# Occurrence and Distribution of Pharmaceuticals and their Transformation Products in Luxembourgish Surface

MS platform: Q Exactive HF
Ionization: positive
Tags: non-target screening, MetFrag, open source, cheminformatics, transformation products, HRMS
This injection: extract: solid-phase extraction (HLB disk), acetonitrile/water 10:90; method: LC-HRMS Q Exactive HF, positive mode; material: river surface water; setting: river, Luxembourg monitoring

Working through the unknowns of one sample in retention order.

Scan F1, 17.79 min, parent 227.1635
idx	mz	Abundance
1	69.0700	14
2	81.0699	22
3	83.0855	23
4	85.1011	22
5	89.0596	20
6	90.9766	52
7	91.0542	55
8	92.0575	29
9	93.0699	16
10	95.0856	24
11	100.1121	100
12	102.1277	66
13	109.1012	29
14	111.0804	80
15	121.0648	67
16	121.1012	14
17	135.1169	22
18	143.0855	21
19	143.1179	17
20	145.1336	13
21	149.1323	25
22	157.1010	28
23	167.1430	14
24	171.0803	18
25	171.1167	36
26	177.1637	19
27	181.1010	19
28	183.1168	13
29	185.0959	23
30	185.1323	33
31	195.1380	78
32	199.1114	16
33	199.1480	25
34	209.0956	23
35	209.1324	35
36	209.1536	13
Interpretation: Likely formula C13H22O3 ([M+H]+, ion C13H23O3+). A better scan would help confirm this.
Structure candidates for C13H22O3 [M+H]+, most likely first: Methyl dihydrojasmonate, CCCCCC1C(=O)CCC1CC(=O)OC: 0.10; not listed: 0.90
Peak formulas, by exact mass: 69.0700: C5H9+ (C8H14O3 lost); 81.0699: C6H9+ (C7H14O3 lost); 83.0855: C6H11+ (C7H12O3 lost); 85.1011: C6H13+ (C7H10O3 lost); 91.0542: C7H7+ (C6H16O3 lost); 93.0699: C7H9+ (C6H14O3 lost); 95.0856: C7H11+ (C6H12O3 lost); 109.1012: C8H13+ (C5H10O3 lost); 111.0804: C7H11O+ (C6H12O2 lost); 121.0648: C8H9O+ (C5H14O2 lost); 121.1012: C9H13+ (C4H10O3 lost); 135.1169: C10H15+ (C3H8O3 lost); 143.0855: C11H11+ (C2H12O3 lost); 149.1323: C11H17+ (C2H6O3 lost); 157.1010: C12H13+ (CH10O3 lost); 167.1430: C11H19O+ (C2H4O2 lost); 195.1380: C12H19O2+ (CH4O lost); 209.1536: C13H21O2+ (H2O lost)

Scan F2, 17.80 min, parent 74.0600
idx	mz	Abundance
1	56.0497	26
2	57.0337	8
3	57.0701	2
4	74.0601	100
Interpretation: Likely formula C3H7NO ([M+H]+, ion C3H8NO+).
Structure candidates for C3H7NO [M+H]+, most likely first: Aminoacetone, CC(=O)CN: 0.32; not listed: 0.68
Peak formulas, by exact mass: 56.0497: C3H6N+ (H2O lost); 57.0337: C3H5O+ (NH3 lost); 74.0601: C3H8NO+ precursor

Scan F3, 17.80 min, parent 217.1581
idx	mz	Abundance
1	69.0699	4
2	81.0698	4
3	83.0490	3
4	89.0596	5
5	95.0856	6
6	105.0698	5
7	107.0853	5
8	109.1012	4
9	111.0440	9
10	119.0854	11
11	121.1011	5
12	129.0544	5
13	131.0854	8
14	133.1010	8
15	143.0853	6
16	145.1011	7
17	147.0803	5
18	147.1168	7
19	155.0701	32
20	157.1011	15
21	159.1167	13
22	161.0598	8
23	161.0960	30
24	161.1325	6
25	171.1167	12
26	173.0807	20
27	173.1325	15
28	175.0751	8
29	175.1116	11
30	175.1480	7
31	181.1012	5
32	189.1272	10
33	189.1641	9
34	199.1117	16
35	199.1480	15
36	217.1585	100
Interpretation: Composition C15H21O+; not identified further.
Peak formulas, by exact mass: 69.0699: C5H9+ (C10H12O lost); 81.0698: C6H9+ (C9H12O lost); 83.0490: C5H7O+ (C10H14 lost); 95.0856: C7H11+ (C8H10O lost); 105.0698: C8H9+ (C7H12O lost); 107.0853: C8H11+ (C7H10O lost); 109.1012: C8H13+ (C7H8O lost); 119.0854: C9H11+ (C6H10O lost); 121.1011: C9H13+ (C6H8O lost); 131.0854: C10H11+ (C5H10O lost); 133.1010: C10H13+ (C5H8O lost); 143.0853: C11H11+ (C4H10O lost); 145.1011: C11H13+ (C4H8O lost); 147.0803: C10H11O+ (C5H10 lost); 147.1168: C11H15+ (C4H6O lost); 157.1011: C12H13+ (C3H8O lost); 159.1167: C12H15+ (C3H6O lost); 161.0960: C11H13O+ (C4H8 lost); 161.1325: C12H17+ (C3H4O lost); 171.1167: C13H15+ (C2H6O lost); 173.1325: C13H17+ (C2H4O lost); 175.1116: C12H15O+ (C3H6 lost); 175.1480: C13H19+ (C2H2O lost); 189.1272: C13H17O+ (C2H4 lost); 189.1641: C14H21+ (CO lost); 199.1480: C15H19+ (H2O lost); 217.1585: C15H21O+ precursor

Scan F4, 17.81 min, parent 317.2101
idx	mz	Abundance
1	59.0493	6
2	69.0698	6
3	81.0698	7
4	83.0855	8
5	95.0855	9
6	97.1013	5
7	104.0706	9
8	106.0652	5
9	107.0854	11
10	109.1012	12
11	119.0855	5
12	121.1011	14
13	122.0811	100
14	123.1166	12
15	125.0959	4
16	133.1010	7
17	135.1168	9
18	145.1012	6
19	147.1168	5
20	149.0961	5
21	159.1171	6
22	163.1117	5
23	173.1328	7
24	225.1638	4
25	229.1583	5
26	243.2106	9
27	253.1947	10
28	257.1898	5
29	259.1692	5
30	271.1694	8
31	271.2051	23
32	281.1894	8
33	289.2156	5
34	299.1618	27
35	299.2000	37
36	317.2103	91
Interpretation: Tentative composition C20H29O3+.

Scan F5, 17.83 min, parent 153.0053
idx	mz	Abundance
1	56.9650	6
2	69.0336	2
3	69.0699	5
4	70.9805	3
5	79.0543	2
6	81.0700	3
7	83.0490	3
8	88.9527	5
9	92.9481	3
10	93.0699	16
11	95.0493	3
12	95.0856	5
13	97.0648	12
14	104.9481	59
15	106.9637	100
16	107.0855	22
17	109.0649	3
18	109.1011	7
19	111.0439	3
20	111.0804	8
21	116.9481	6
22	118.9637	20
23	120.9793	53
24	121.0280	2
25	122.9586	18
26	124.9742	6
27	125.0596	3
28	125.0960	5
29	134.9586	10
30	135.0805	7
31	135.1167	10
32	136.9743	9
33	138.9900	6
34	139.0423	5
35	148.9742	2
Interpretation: Reads as inorganic or metal-containing ion. A better scan would help confirm this.

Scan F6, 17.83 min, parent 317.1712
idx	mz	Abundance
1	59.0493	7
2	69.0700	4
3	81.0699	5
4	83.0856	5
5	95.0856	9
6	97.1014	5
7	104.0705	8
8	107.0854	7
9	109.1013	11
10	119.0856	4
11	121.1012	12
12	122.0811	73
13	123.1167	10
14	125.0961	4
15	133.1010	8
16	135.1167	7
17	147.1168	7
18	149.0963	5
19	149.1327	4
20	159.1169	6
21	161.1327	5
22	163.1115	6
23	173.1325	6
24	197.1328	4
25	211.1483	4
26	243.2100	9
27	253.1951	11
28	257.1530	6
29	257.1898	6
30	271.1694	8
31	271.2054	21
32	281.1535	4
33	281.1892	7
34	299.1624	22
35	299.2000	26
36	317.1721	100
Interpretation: Tentative composition C17H26NaO4+. A better scan would help confirm this.

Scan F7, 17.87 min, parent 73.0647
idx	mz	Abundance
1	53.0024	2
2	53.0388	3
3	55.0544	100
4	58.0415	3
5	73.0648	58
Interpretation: Likely formula C4H8O ([M+H]+, ion C4H9O+). Class: Organooxygen compounds.
Structure candidates for C4H8O [M+H]+, most likely first: Butanone, CCC(C)=O: 0.47; 2-methylpropanal, CC(C)C=O: 0.11; not listed: 0.42
Peak formulas, by exact mass: 55.0544: C4H7+ (H2O lost); 73.0648: C4H9O+ precursor

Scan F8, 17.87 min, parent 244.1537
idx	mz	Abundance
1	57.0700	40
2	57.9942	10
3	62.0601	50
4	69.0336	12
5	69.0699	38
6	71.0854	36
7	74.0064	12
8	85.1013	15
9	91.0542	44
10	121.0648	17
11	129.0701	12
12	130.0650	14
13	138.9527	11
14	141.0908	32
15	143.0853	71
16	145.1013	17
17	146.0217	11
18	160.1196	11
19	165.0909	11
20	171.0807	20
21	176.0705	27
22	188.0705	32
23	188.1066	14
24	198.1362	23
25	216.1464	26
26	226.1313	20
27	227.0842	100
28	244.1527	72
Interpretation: Tentative composition C12H22NO4+. A better scan would help confirm this.
Peak formulas, by exact mass: 57.0700: C4H9+ (C8H13NO4 lost); 69.0336: C4H5O+ (C8H17NO3 lost); 69.0699: C5H9+ (C7H13NO4 lost); 71.0854: C5H11+ (C7H11NO4 lost); 85.1013: C6H13+ (C6H9NO4 lost); 91.0542: C7H7+ (C5H15NO4 lost); 121.0648: C8H9O+ (C4H13NO3 lost); 129.0701: C10H9+ (C2H13NO4 lost); 141.0908: C8H13O2+ (C4H9NO2 lost); 143.0853: C11H11+ (CH11NO4 lost); 145.1013: C11H13+ (CH9NO4 lost); 165.0909: C10H13O2+ (C2H9NO2 lost); 244.1527: C12H22NO4+ precursor

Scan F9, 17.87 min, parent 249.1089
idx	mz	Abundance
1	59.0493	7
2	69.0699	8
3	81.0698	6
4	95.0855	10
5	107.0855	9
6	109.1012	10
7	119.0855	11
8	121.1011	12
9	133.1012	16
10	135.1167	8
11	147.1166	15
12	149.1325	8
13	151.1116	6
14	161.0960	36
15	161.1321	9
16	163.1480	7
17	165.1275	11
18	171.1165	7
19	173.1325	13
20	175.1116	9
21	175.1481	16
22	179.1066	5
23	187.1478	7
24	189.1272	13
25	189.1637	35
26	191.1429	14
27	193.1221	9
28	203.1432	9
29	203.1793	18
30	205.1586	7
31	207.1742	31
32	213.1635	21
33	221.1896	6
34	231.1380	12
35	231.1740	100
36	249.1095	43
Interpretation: Tentative composition C12H18NaO4+. Another ion of the same compound would help confirm this.

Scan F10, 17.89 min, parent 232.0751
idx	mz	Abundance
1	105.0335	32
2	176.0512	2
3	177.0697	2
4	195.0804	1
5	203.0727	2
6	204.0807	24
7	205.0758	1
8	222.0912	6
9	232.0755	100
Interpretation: [M+H-H2O]+ of C16H11NO2, probably 2-Cyano-3,3-diphenylacrylic acid, N#CC(C(=O)O)=C(c1ccccc1)c1ccccc1. Class: Benzene and substituted derivatives.
Structure candidates for C16H11NO2 [M+H-H2O]+, most likely first: 2-Cyano-3,3-diphenylacrylic acid, N#CC(C(=O)O)=C(c1ccccc1)c1ccccc1: 0.80; not listed: 0.20
Peak formulas, by exact mass: 105.0335: C7H5O+ (C9H5N lost); 177.0697: C14H9+ (C2HNO lost); 204.0807: C15H10N+ (CO lost); 232.0755: C16H10NO+ precursor

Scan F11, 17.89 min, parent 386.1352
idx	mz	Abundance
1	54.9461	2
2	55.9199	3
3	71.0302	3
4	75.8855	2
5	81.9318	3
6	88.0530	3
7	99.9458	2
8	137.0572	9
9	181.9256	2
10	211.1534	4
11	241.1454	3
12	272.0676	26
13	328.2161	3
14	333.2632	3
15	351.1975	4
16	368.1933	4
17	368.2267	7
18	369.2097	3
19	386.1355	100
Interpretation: Likely formula C22H21NO4 ([M+Na]+, ion C22H21NNaO4+). Another ion of the same compound would help confirm this.
Peak formulas, by exact mass: 137.0572: C6H10NaO2+; 241.1454: C16H19NO+•; 272.0676: C16H11NNaO2+ (C6H10O2 lost); 386.1355: C22H21NNaO4+ precursor

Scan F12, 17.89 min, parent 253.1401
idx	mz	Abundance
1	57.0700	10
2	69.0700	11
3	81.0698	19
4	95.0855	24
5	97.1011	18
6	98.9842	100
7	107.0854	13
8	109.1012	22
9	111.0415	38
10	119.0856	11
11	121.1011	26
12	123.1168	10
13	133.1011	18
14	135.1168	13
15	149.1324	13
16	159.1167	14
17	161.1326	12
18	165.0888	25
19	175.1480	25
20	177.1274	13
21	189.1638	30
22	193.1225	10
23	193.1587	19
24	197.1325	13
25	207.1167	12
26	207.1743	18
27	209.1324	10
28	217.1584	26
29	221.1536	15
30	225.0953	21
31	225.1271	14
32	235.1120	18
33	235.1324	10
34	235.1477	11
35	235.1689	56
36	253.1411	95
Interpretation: Likely formula C12H22O4 ([M+Na]+, ion C12H22NaO4+). A better scan would help confirm this.
Structure candidates for C12H22O4 [M+Na]+, most likely first: 3-butanoyloxyoctanoic acid, CCCCCC(CC(=O)O)OC(=O)CCC: 0.10; not listed: 0.90
Peak formulas, by exact mass: 57.0700: C4H9+ (C8H13NaO4 lost); 69.0700: C5H9+ (C7H13NaO4 lost); 81.0698: C6H9+ (C6H13NaO4 lost); 95.0855: C7H11+ (C5H11NaO4 lost); 97.1011: C7H13+ (C5H9NaO4 lost); 107.0854: C8H11+ (C4H11NaO4 lost); 109.1012: C8H13+ (C4H9NaO4 lost); 111.0415: C4H8NaO2+ (C8H14O2 lost); 119.0856: C9H11+ (C3H11NaO4 lost); 121.1011: C9H13+ (C3H9NaO4 lost); 123.1168: C9H15+ (C3H7NaO4 lost); 133.1011: C10H13+ (C2H9NaO4 lost); 135.1168: C10H15+ (C2H7NaO4 lost); 149.1324: C11H17+ (CH5NaO4 lost); 159.1167: C12H15+ (H7NaO4 lost); 161.1326: C12H17+ (H5NaO4 lost); 165.0888: C8H14NaO2+ (C4H8O2 lost); 177.1274: C12H17O+ (H5NaO3 lost); 193.1225: C12H17O2+ (H5NaO2 lost); 253.1411: C12H22NaO4+ precursor

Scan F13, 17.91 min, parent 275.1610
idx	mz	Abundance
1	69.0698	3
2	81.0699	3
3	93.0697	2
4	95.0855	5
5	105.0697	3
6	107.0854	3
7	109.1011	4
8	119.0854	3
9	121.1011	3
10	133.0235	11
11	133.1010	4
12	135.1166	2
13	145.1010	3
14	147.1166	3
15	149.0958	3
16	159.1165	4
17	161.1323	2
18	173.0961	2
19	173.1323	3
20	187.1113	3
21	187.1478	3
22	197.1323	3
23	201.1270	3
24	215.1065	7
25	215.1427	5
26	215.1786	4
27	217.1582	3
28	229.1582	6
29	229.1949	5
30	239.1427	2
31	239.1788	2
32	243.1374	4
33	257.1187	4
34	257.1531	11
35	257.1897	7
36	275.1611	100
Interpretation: Likely formula C15H24O3 ([M+Na]+, ion C15H24NaO3+). Another ion of the same compound would help confirm this.
Peak formulas, by exact mass: 69.0698: C5H9+; 81.0699: C6H9+ (C9H15NaO3 lost); 93.0697: C7H9+ (C8H15NaO3 lost); 95.0855: C7H11+ (C8H13NaO3 lost); 105.0697: C8H9+ (C7H15NaO3 lost); 107.0854: C8H11+ (C7H13NaO3 lost); 109.1011: C8H13+ (C7H11NaO3 lost); 119.0854: C9H11+ (C6H13NaO3 lost); 121.1011: C9H13+ (C6H11NaO3 lost); 133.1010: C10H13+ (C5H11NaO3 lost); 135.1166: C10H15+ (C5H9NaO3 lost); 145.1010: C11H13+ (C4H11NaO3 lost); 147.1166: C11H15+ (C4H9NaO3 lost); 149.0958: C10H13O+ (C5H11NaO2 lost); 159.1165: C12H15+ (C3H9NaO3 lost); 161.1323: C12H17+ (C3H7NaO3 lost); 173.0961: C12H13O+ (C3H11NaO2 lost); 173.1323: C13H17+ (C2H7NaO3 lost); 187.1113: C13H15O+ (C2H9NaO2 lost); 187.1478: C14H19+ (CH5NaO3 lost); 197.1323: C15H17+ (H7NaO3 lost); 201.1270: C14H17O+ (CH7NaO2 lost); 215.1427: C15H19O+ (H5NaO2 lost); 217.1582: C15H21O+ (H3NaO2 lost); 275.1611: C15H24NaO3+ precursor

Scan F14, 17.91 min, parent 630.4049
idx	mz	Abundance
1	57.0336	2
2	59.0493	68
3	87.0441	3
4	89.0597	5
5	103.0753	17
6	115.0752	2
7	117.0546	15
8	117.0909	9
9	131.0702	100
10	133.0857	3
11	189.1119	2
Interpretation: Likely formula C29H56O13 ([M+NH4]+, ion C29H60NO13+).
Peak formulas, by exact mass: 59.0493: C3H7O+; 89.0597: C4H9O2+; 103.0753: C5H11O2+; 117.0546: C5H9O3+; 117.0909: C6H13O2+; 131.0702: C6H11O3+

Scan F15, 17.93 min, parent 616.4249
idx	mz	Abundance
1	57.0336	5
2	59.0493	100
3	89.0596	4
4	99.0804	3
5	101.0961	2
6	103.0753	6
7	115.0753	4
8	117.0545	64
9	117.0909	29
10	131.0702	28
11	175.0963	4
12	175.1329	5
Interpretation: Likely formula C29H58O12 ([M+NH4]+, ion C29H62NO12+).
Structure candidates for C29H58O12 [M+NH4]+, most likely first: CC(O)COC(C)COC(C)COC(C)COC(C)COC(C)COC(C)COC(C)COC(C)COCC(=O)O (in silico): 0.14; CC(CO)OCC(C)OCC(C)OCC(C)OCC(C)OCC(C)OCC(C)OCC(C)OCC(C)OCC(=O)O (in silico): 0.04; not listed: 0.82
Peak formulas, by exact mass: 57.0336: C3H5O+; 59.0493: C3H7O+; 103.0753: C5H11O2+; 117.0545: C5H9O3+; 117.0909: C6H13O2+; 131.0702: C6H11O3+; 175.1329: C9H19O3+

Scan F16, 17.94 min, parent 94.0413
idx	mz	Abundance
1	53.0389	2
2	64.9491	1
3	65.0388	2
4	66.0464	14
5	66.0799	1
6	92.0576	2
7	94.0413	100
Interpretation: Mass differences fit CO to 66.0464. Fragments with one fitting formula: 65.0388 C5H5+, 53.0389 C4H5+.
